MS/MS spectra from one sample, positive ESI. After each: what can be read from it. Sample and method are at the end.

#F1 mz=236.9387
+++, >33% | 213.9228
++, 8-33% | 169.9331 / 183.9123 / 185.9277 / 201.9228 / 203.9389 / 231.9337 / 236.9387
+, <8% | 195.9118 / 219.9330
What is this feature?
Reads as inorganic or metal-containing ion. It comes off at 3.8 min.

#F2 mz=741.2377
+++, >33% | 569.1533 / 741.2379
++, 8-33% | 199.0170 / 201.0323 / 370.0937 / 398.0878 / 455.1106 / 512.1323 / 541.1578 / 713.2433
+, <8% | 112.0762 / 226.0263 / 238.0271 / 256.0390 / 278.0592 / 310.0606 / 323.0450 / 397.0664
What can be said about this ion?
Neutral losses: CO to 713.2433. Fragments with one fitting formula: 112.0762 C6H10NO+. It comes off at 4.3 min.

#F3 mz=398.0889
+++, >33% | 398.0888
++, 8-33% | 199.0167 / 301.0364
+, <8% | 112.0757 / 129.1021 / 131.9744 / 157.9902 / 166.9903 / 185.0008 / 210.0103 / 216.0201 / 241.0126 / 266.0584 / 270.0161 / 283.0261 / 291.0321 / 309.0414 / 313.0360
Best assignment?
Fragments with one fitting formula: 129.1021 C6H13N2O+, 112.0757 C6H10NO+. It comes off at 4.0 min.

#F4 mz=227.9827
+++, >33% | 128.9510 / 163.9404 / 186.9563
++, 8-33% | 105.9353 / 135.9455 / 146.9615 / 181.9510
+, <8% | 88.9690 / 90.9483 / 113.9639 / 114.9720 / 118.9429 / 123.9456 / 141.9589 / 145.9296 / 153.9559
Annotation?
Reads as inorganic or metal-containing ion. It comes off at 3.7 min.

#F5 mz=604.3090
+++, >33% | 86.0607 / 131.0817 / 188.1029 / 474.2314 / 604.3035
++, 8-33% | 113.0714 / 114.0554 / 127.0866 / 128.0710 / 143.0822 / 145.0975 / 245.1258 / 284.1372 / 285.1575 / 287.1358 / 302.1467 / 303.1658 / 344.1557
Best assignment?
Fragments with one fitting formula: 145.0975 C6H13N2O2+, 143.0822 C6H11N2O2+, 131.0817 C5H11N2O2+, 128.0710 C6H10NO2+, 127.0866 C6H11N2O+, 114.0554 C5H8NO2+, 113.0714 C5H9N2O+, 86.0607 C4H8NO+. It comes off at 4.1 min.

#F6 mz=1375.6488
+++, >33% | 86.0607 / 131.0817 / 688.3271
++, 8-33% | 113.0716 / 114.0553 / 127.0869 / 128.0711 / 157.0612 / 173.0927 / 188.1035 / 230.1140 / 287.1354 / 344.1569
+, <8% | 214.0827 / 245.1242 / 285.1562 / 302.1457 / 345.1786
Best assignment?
The ion at 688.3271 would be the monomer if this is a proton-bound dimer. Fragments with one fitting formula: 173.0927 C7H13N2O3+, 157.0612 C6H9N2O3+, 131.0817 C5H11N2O2+, 128.0711 C6H10NO2+, 127.0869 C6H11N2O+, 114.0553 C5H8NO2+. It comes off at 4.1 min.

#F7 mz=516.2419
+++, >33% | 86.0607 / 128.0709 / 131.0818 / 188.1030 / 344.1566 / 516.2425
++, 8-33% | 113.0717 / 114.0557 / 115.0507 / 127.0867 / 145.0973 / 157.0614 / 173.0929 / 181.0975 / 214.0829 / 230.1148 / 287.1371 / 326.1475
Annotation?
Ion formula probably C20H34N7O9+. It comes off at 4.2 min.
Fragment ions: m/z 516.2425 C20H34N7O9+ precursor | m/z 344.1566 C13H22N5O6+ loss of C7H12N2O3 | m/z 287.1371 C13H21NO6+• | m/z 214.0829 C8H12N3O4+ | m/z 188.1030 C7H14N3O3+ | m/z 181.0975 C9H13N2O2+ | m/z 173.0929 C7H13N2O3+ | m/z 157.0614 C6H9N2O3+ | m/z 145.0973 C6H13N2O2+ | m/z 131.0818 C5H11N2O2+ | m/z 128.0709 C6H10NO2+ | m/z 127.0867 C6H11N2O+ | m/z 115.0507 C4H7N2O2+ | m/z 114.0557 C5H8NO2+ | m/z 113.0717 C5H9N2O+ | m/z 86.0607 C4H8NO+
Ranked candidates for C20H33N7O9 [M+H]+: CC(=O)N(O)CCCC1NC(=O)CNC(=O)CNC(=O)CNC(=O)C(CCCN(O)C(C)=O)NC1=O (in silico) 0.11 | something else 0.89

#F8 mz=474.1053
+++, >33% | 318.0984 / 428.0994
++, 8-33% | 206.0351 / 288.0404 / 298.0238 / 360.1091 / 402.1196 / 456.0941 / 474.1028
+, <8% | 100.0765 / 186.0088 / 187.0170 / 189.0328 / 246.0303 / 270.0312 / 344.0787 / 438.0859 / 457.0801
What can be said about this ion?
Reads as metal adduct ion. It comes off at 3.9 min.

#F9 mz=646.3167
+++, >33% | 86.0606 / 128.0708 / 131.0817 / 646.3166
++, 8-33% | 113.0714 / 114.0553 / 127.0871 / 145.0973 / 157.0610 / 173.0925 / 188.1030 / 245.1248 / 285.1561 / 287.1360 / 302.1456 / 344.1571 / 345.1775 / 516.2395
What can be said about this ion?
Ion formula probably C25H44N9O11+. It comes off at 4.0 min.
Fragment ions: m/z 646.3166 C25H44N9O11+ precursor | m/z 516.2395 C15H34N9O11+ loss of C10H10 | m/z 345.1775 C14H25N4O6+ | m/z 344.1571 C13H22N5O6+ | m/z 285.1561 C12H21N4O4+ | m/z 245.1248 C9H17N4O4+ | m/z 188.1030 C7H14N3O3+ | m/z 173.0925 C7H13N2O3+ | m/z 157.0610 C6H9N2O3+ | m/z 145.0973 C6H13N2O2+ | m/z 131.0817 C5H11N2O2+ | m/z 128.0708 C6H10NO2+ | m/z 127.0871 C6H11N2O+ | m/z 114.0553 C5H8NO2+ | m/z 113.0714 C5H9N2O+ | m/z 86.0606 C4H8NO+

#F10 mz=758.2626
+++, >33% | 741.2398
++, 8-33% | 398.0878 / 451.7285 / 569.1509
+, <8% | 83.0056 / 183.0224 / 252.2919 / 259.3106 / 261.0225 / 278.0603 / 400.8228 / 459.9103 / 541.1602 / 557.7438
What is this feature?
Ranked ion formulas (unconfirmed): C37H43F2N3O10P+, score 0.08. It comes off at 4.3 min.

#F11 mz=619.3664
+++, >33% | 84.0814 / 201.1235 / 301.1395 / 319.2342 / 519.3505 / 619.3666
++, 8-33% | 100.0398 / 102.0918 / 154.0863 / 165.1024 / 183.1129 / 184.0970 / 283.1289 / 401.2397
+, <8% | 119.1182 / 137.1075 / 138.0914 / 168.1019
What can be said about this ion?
[M+H]+ of C27H50N6O10; best candidate, uncertain: Desferrioxamine G1, NCCCCCN(O)C(=O)CCC(O)=NCCCCCN(O)C(=O)CCC(O)=NCCCCCN(O)C(=O)CCC(=O)O. Likely class: Fatty Acyls. It comes off at 4.3 min.
Fragment ions: m/z 619.3666 C27H51N6O10+ precursor | m/z 519.3505 C23H47N6O7+ loss of C4H4O3 | m/z 319.2342 C14H31N4O4+ | m/z 301.1395 C13H21N2O6+ | m/z 283.1289 C13H19N2O5+ | m/z 201.1235 C9H17N2O3+ | m/z 184.0970 C9H14NO3+ | m/z 183.1129 C9H15N2O2+ | m/z 168.1019 C9H14NO2+ | m/z 165.1024 C9H13N2O+ | m/z 154.0863 C8H12NO2+ | m/z 138.0914 C8H12NO+ | m/z 137.1075 C8H13N2+ | m/z 119.1182 C5H15N2O+ | m/z 102.0918 C5H12NO+ | m/z 100.0398 C4H6NO2+ | m/z 84.0814 C5H10N+
Ranked candidates for C27H50N6O10 [M+H]+: Desferrioxamine G1, NCCCCCN(O)C(=O)CCC(O)=NCCCCCN(O)C(=O)CCC(O)=NCCCCCN(O)C(=O)CCC(=O)O 0.60 | something else 0.40

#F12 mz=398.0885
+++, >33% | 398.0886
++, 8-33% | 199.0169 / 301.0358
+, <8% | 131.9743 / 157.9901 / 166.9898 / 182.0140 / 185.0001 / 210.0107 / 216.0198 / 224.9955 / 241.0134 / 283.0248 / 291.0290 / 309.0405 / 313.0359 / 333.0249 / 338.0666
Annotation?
No confident match or formula. It comes off at 3.5 min.

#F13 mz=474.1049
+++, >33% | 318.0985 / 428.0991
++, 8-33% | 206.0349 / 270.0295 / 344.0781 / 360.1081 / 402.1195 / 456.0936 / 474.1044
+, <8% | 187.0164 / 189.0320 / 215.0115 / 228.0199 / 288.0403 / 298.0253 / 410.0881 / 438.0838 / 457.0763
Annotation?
Reads as metal adduct ion. It comes off at 3.8 min.

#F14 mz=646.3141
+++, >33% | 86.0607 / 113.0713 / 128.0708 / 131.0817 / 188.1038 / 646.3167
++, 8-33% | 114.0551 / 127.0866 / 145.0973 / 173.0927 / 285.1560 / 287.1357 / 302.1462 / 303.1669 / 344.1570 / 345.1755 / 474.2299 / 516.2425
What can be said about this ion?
Ion formula probably C25H44N9O11+. It comes off at 4.0 min.
Fragment ions: m/z 646.3167 C25H44N9O11+ precursor | m/z 516.2425 C20H34N7O9+ loss of C5H10N2O2 | m/z 474.2299 C18H32N7O8+ loss of C7H12N2O3 | m/z 345.1755 C13H29O10+ | m/z 344.1570 C13H22N5O6+ | m/z 303.1669 C12H23N4O5+ | m/z 302.1462 C11H20N5O5+ | m/z 285.1560 C12H21N4O4+ | m/z 188.1038 C7H14N3O3+ | m/z 173.0927 C7H13N2O3+ | m/z 145.0973 C6H13N2O2+ | m/z 131.0817 C5H11N2O2+ | m/z 128.0708 C6H10NO2+ | m/z 127.0866 C6H11N2O+ | m/z 114.0551 C5H8NO2+ | m/z 113.0713 C5H9N2O+ | m/z 86.0607 C4H8NO+

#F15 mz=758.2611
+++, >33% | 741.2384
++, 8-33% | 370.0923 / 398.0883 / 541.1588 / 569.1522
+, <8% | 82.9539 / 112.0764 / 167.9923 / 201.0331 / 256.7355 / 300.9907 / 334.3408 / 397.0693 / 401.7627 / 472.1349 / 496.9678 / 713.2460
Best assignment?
Not annotated. It comes off at 4.2 min.

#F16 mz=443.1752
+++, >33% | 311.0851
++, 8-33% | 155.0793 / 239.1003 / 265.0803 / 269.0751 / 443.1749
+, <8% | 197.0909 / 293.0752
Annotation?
[M+Na]+ of C16H28N4O9, probably Schizokinen, CC(=O)N(O)CCCNC(=O)CC(O)(CC(=O)NCCCN(O)C(C)=O)C(=O)O. Likely class: Fatty Acyls. It comes off at 3.7 min.
Fragment ions: m/z 443.1749 C16H28N4NaO9+ precursor | m/z 311.0851 C11H16N2NaO7+ loss of C5H12N2O2 | m/z 293.0752 C11H14N2NaO6+ loss of C5H14N2O3 | m/z 269.0751 C9H14N2NaO6+ loss of C7H14N2O3 | m/z 265.0803 C10H14N2NaO5+ loss of C6H14N2O4 | m/z 239.1003 C9H16N2NaO4+ | m/z 155.0793 C5H12N2NaO2+
Ranked candidates for C16H28N4O9 [M+Na]+: Schizokinen, CC(=O)N(O)CCCNC(=O)CC(O)(CC(=O)NCCCN(O)C(C)=O)C(=O)O 0.72 | CC(CCN(O)C=O)NC(=O)CC(O)(CC(=O)NC(C)CCN(O)C=O)C(=O)O 0.06 | something else 0.22

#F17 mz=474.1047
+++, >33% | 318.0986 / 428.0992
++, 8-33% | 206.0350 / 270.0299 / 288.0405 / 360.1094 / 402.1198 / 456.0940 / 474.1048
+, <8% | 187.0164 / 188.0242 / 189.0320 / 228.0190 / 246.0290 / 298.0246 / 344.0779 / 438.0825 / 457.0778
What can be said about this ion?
Reads as metal adduct ion. It comes off at 3.7 min.

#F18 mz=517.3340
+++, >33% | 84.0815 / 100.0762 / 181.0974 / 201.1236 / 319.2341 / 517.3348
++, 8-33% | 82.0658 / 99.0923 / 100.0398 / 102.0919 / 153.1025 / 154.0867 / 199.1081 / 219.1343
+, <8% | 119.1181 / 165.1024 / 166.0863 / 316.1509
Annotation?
Tentatively abloxime / IC202C, NCCCCCN(O)C(=O)CCC(=O)NCCCCCN(O)C(=O)CCC(=O)NCCCCC=NO or a related isomer (C23H44N6O7, [M+H]+). It comes off at 4.3 min.
Fragment ions: m/z 517.3348 C23H45N6O7+ precursor | m/z 319.2341 C14H31N4O4+ loss of C9H14N2O3 | m/z 316.1509 C13H22N3O6+ | m/z 219.1343 C9H19N2O4+ | m/z 201.1236 C9H17N2O3+ | m/z 199.1081 C9H15N2O3+ | m/z 181.0974 C9H13N2O2+ | m/z 166.0863 C9H12NO2+ | m/z 165.1024 C9H13N2O+ | m/z 154.0867 C8H12NO2+ | m/z 153.1025 C8H13N2O+ | m/z 119.1181 C5H15N2O+ | m/z 102.0919 C5H12NO+ | m/z 100.0762 C5H10NO+ | m/z 100.0398 C4H6NO2+ | m/z 99.0923 C5H11N2+ | m/z 84.0815 C5H10N+ | m/z 82.0658 C5H8N+
Ranked candidates for C23H44N6O7 [M+H]+: abloxime / IC202C, NCCCCCN(O)C(=O)CCC(=O)NCCCCCN(O)C(=O)CCC(=O)NCCCCC=NO 0.21 | something else 0.79

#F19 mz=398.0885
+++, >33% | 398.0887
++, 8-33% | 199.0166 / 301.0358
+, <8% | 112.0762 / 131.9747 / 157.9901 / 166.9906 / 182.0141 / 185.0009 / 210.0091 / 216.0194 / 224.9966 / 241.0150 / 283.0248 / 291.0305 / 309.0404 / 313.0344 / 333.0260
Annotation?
Fragments with one fitting formula: 112.0762 C6H10NO+. It comes off at 3.5 min.

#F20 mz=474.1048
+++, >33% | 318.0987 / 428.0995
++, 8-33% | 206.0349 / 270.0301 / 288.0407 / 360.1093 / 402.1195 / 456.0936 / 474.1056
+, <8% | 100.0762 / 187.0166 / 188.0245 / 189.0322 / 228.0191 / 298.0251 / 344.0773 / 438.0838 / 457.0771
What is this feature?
Reads as metal adduct ion. It comes off at 3.5 min.

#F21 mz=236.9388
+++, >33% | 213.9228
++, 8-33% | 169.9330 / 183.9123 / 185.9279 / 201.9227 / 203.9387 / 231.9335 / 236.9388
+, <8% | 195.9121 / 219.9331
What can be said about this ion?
Reads as inorganic or metal-containing ion. It comes off at 3.9 min.

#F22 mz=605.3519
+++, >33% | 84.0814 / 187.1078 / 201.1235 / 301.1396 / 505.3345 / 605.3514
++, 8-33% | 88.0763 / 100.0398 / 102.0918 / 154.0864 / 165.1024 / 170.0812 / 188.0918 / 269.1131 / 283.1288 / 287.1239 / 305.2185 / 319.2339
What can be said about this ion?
Tentatively NCCCCN(O)C(=O)CCC(=O)NCCCCCN(O)C(=O)CCC(=O)NCCCCCN(O)C(=O)CCC(=O)O or a related isomer (C26H48N6O10, [M+H]+). Likely class: Fatty Acyls. It comes off at 4.2 min.
Fragment ions: m/z 605.3514 C26H49N6O10+ precursor | m/z 505.3345 C22H45N6O7+ loss of C4H4O3 | m/z 319.2339 C14H31N4O4+ | m/z 305.2185 C13H29N4O4+ | m/z 301.1396 C13H21N2O6+ | m/z 287.1239 C12H19N2O6+ | m/z 283.1288 C13H19N2O5+ | m/z 269.1131 C12H17N2O5+ | m/z 201.1235 C9H17N2O3+ | m/z 188.0918 C8H14NO4+ | m/z 187.1078 C8H15N2O3+ | m/z 170.0812 C8H12NO3+ | m/z 165.1024 C9H13N2O+ | m/z 154.0864 C8H12NO2+ | m/z 102.0918 C5H12NO+ | m/z 100.0398 C4H6NO2+ | m/z 88.0763 C4H10NO+ | m/z 84.0814 C5H10N+
Ranked candidates for C26H48N6O10 [M+H]+: NCCCCN(O)C(=O)CCC(=O)NCCCCCN(O)C(=O)CCC(=O)NCCCCCN(O)C(=O)CCC(=O)O 0.28 | NCCCCCN(O)C(=O)CCC(=O)NCCCCCN(O)C(=O)CCC(=O)NCCCCN(O)C(=O)CCC(=O)O 0.24 | NCCCCCN(O)C(=O)CCC(=O)NCCCCN(O)C(=O)CCC(=O)NCCCCCN(O)C(=O)CCC(=O)O 0.06 | something else 0.42

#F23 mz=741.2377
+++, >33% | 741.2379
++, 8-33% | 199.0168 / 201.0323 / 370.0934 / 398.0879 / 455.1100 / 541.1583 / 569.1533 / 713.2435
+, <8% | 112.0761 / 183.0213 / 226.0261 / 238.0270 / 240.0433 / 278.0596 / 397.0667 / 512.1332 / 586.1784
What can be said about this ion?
Neutral losses: CO to 713.2435. Fragments with one fitting formula: 112.0761 C6H10NO+. It comes off at 4.2 min.

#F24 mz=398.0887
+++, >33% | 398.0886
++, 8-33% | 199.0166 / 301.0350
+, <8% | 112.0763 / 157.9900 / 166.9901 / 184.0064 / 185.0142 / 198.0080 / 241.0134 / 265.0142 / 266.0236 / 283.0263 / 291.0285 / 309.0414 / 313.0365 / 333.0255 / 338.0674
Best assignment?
Neutral losses: C2H4O2 to 338.0674. Fragments with one fitting formula: 112.0763 C6H10NO+. It comes off at 3.9 min.

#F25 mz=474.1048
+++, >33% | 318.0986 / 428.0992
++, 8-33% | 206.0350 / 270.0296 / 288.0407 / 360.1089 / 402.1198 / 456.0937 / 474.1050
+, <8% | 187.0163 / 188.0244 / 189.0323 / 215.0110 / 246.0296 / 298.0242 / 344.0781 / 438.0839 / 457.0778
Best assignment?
Reads as metal adduct ion. It comes off at 3.8 min.

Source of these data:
Acquired on: Q Exactive
Sample metadata: dose: 100 uM iron; material: siderophore standard mixture; run type: standard
Data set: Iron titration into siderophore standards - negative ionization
Tags: siderophore, negative ionization mode, iron-binding, metal-binding
